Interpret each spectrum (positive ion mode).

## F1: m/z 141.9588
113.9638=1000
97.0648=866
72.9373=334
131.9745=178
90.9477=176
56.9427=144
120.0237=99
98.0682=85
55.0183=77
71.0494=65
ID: Reads as iron adduct ion (FeC3H4NO2+). RT 70 s.

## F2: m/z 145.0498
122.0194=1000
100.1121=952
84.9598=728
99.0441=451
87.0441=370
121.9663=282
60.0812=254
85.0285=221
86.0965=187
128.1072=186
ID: Mass differences fit CH2O2 to 99.0441, C2H4O2 to 85.0285. Small ions: 99.0441 C5H7O2+, 87.0441 C4H7O2+, 85.0285 C4H5O2+. Formula: undetermined. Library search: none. RT 70 s.

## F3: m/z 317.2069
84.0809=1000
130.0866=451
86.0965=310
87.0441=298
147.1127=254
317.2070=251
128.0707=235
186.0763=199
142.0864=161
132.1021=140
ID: C15H29N2O5+; most likely C15H28N2O5 as [M+H]+. No structure assigned. Likely class: Carboxylic acids and derivatives. RT 71 s.
Assigned peaks: m/z 84.0809 C5H10N+; m/z 86.0965 C5H12N+; m/z 87.0441 C4H7O2+; m/z 128.0707 C6H10NO2+; m/z 130.0866 C6H12NO2+; m/z 132.1021 C6H14NO2+; m/z 142.0864 C7H12NO2+; m/z 147.1127 C6H15N2O2+; m/z 186.0763 C8H12NO4+; m/z 317.2070 C15H29N2O5+ (precursor)
Ranked candidates for C15H28N2O5 [M+H]+: 13% 9-[[(5S)-5-amino-5-carboxypentyl]amino]-9-oxononanoic acid, NC(CCCCNC(=O)CCCCCCCC(=O)O)C(=O)O; 4% 9-[[(1S)-5-amino-1-carboxypentyl]amino]-9-oxononanoic acid, NCCCCC(NC(=O)CCCCCCCC(=O)O)C(=O)O (in silico); 83% not listed

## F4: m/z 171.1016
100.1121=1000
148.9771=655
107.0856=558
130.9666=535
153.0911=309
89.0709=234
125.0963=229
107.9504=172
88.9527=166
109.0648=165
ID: C9H15O3+; most likely C9H14O3 as [M+H]+. No structure assigned. Much of the strong signal is not assigned to this ion. RT 71 s.

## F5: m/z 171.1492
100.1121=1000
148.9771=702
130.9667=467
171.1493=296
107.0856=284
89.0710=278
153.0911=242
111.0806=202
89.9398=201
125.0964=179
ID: Ion formula probably C9H19N2O+. Much of the strong signal is not assigned to this ion. RT 72 s.

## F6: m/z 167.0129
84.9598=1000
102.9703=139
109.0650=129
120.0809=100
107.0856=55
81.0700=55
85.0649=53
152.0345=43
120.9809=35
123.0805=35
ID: Reads as calcium adduct ion (CaC5H7N2O2+). RT 74 s.

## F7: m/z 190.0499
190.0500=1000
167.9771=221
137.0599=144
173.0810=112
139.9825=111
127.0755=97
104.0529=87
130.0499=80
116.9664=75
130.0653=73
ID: The ion is C10H8NO3+. This scan alone may not settle the call. RT 74 s.

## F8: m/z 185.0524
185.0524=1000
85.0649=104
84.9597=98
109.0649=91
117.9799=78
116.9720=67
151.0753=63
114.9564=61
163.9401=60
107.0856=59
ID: Small ions: 109.0649 C7H9O+, 107.0856 C8H11+. Formula: undetermined. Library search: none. RT 75 s.

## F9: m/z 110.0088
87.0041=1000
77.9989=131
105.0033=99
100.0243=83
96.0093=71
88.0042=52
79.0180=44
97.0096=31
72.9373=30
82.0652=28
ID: Reads as magnesium adduct ion (MgC3H4NO2+). RT 75 s.

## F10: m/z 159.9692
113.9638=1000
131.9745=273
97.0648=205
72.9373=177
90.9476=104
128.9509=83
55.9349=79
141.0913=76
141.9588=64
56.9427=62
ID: Reads as inorganic or metal-containing ion. RT 76 s.

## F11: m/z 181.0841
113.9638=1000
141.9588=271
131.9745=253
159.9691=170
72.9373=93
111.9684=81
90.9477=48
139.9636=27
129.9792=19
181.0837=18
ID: Reads as inorganic or metal-containing ion. RT 77 s.

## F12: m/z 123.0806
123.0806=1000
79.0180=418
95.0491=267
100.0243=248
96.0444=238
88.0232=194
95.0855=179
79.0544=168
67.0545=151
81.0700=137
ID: C8H11O+; most likely C8H10O as [M+H]+. No structure assigned. RT 77 s.

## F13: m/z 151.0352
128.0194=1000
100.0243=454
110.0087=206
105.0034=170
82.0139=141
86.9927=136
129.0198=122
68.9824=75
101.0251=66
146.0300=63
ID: Reads as magnesium adduct ion (MgC5H7N2O2+). RT 77 s.

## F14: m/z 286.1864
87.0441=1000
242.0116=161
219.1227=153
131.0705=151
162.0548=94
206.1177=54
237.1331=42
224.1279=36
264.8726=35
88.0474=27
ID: Ion formula probably C11H28NO7+. RT 79 s.
Assigned peaks: m/z 87.0441 C4H7O2+; m/z 131.0705 C6H11O3+; m/z 219.1227 C10H19O5+; m/z 237.1331 C10H21O6+
Ranked candidates for C11H24O7 [M+NH4]+: 14% COC(O)COCCOCCOCCOCCO; 86% not listed

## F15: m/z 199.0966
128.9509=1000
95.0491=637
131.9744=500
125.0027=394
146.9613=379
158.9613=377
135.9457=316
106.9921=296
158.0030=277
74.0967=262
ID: Small ions: 95.0491 C6H7O+. Formula: undetermined. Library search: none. RT 79 s.

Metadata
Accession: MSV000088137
